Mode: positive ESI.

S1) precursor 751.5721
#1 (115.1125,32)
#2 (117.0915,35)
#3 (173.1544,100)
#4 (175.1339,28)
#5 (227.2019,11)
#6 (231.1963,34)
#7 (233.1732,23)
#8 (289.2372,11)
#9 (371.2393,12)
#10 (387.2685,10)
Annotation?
Low-mass fragments fit 173.1544 C10H21O2+, 117.0915 C6H13O2+, 115.1125 C7H15O+. No formula scored well. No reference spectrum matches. RT = 554 s

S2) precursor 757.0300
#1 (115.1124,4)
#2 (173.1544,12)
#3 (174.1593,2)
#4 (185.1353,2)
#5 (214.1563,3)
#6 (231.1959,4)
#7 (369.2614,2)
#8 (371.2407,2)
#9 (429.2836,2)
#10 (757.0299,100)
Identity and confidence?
Low-mass fragments fit 173.1544 C10H21O2+, 115.1124 C7H15O+. No formula scored well. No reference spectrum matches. RT = 555 s

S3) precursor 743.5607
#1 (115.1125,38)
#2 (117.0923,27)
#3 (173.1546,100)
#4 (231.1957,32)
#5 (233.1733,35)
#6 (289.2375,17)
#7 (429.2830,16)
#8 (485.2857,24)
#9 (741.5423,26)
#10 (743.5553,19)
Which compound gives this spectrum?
Low-mass fragments fit 173.1546 C10H21O2+, 115.1125 C7H15O+. No formula scored well. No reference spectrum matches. RT = 556 s

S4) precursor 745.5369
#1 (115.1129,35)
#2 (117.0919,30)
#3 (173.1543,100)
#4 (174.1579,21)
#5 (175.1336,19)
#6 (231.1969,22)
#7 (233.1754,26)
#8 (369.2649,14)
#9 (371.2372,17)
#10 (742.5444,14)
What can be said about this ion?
Low-mass fragments fit 173.1543 C10H21O2+, 117.0919 C6H13O2+. No formula scored well. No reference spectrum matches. RT = 557 s

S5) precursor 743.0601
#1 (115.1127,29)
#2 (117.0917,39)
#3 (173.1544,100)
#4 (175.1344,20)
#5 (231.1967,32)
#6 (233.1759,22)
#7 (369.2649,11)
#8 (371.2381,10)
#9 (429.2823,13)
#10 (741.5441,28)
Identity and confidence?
Low-mass fragments fit 173.1544 C10H21O2+, 117.0917 C6H13O2+, 115.1127 C7H15O+. No formula scored well. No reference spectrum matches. RT = 557 s

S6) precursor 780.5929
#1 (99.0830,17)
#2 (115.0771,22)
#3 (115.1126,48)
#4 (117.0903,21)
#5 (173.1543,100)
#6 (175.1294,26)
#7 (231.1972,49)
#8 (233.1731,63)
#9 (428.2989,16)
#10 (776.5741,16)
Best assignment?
Low-mass fragments fit 173.1543 C10H21O2+, 115.1126 C7H15O+. No formula scored well. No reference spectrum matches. RT = 562 s

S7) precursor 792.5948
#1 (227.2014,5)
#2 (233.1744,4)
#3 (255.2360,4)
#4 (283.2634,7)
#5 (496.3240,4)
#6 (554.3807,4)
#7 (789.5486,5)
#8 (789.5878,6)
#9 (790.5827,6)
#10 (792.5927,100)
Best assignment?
Probably HexCer 38:2;O3, C44H83NO9, as [M+Na]+. Another ion of the same compound would help confirm this. RT = 569 s

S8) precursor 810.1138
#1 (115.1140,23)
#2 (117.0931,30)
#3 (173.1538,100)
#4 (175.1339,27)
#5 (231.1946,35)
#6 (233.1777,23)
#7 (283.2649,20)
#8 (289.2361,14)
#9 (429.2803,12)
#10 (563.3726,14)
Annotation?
No formula scored well. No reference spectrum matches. RT = 574 s

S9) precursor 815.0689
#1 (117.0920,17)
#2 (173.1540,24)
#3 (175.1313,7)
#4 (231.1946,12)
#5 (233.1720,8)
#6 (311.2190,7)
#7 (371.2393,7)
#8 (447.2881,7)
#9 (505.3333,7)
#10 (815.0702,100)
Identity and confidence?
Low-mass fragments fit 117.0920 C6H13O2+. No formula scored well. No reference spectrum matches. RT = 575 s

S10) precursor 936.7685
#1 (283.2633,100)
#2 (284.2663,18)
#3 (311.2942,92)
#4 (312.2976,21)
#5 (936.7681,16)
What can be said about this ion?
Fragments: 311.2942 C20H39O2+, 283.2633 C18H35O2+. [M+NH4]+ of C52H102O12; probably CCCCCCCCCCCCCCCCCC(=O)OCCOCCOCCOCCOCCOCCOCCOCCOCCOC(=O)CCCCCCCCCCCCCCC or a near isomer. RT = 578 s.
Structure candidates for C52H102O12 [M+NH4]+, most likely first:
CCCCCCCCCCCCCCCCCC(=O)OCCOCCOCCOCCOCCOCCOCCOCCOCCOC(=O)CCCCCCCCCCCCCCC, p=0.75
something else, p=0.25

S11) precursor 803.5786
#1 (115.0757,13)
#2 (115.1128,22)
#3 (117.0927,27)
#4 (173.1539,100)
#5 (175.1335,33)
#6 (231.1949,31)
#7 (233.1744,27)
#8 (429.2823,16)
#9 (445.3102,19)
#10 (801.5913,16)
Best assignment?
Low-mass fragments fit 115.1128 C7H15O+, 115.0757 C6H11O2+. No formula scored well. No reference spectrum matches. RT = 578 s

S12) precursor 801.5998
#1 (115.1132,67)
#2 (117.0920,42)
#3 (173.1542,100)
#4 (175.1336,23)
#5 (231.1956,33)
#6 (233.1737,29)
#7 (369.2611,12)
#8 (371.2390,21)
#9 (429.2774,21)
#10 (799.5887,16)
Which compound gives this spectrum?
Low-mass fragments fit 173.1542 C10H21O2+, 117.0920 C6H13O2+. No formula scored well. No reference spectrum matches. RT = 578 s

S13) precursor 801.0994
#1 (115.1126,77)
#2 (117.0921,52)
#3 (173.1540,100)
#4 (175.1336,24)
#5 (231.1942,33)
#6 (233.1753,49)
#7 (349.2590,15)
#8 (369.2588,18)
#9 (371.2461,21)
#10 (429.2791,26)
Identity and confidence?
Low-mass fragments fit 117.0921 C6H13O2+, 115.1126 C7H15O+. No formula scored well. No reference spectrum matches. RT = 579 s

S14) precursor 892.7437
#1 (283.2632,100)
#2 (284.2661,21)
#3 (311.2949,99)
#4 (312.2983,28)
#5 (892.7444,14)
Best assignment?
Fragments: 311.2949 C20H39O2+, 283.2632 C18H35O2+. [M+NH4]+ of C50H98O11; probably CCCCCCCCCCCCCCCCCC(=O)OCCOCCOCCOCCOCCOCCOCCOCCOC(=O)CCCCCCCCCCCCCCC or a near isomer. Likely class: Glycerolipids. RT = 586 s.
Structure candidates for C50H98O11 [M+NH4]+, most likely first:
CCCCCCCCCCCCCCCCCC(=O)OCCOCCOCCOCCOCCOCCOCCOCCOC(=O)CCCCCCCCCCCCCCC, p=0.75
something else, p=0.25

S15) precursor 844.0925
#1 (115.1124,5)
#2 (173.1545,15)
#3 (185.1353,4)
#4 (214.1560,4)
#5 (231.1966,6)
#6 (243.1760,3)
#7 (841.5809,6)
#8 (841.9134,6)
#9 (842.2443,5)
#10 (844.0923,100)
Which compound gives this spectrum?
Low-mass fragments fit 173.1545 C10H21O2+, 115.1124 C7H15O+. No formula scored well. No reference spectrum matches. RT = 590 s

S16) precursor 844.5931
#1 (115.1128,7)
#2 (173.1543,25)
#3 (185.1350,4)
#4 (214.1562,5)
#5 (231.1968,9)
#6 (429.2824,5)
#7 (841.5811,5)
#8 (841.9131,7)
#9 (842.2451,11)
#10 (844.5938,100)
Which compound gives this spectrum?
Low-mass fragments fit 173.1543 C10H21O2+, 115.1128 C7H15O+. No formula scored well. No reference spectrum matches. RT = 592 s

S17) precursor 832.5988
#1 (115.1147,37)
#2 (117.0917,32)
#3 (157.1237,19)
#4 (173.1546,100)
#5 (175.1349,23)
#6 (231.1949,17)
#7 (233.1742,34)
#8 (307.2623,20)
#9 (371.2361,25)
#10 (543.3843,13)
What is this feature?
Low-mass fragments fit 173.1546 C10H21O2+, 117.0917 C6H13O2+. No formula scored well. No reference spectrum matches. RT = 593 s

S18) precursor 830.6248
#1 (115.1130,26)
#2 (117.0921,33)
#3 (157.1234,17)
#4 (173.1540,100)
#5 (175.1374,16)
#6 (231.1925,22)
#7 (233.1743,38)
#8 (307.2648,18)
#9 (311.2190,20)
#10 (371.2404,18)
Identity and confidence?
Low-mass fragments fit 157.1234 C9H17O2+, 117.0921 C6H13O2+. No formula scored well. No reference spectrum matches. RT = 593 s

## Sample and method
Organism: Homo sapiens
MS platform: maXis
This injection: side: Right; clinical group: transplant recipients, chronic illness; extract: methanol 100%; time: lab visit; method: reverse phase C18, ESI positive, maXis Impact HD; treatment: immunosuppressant therapy after organ transplant; material: hand skin swab
Title: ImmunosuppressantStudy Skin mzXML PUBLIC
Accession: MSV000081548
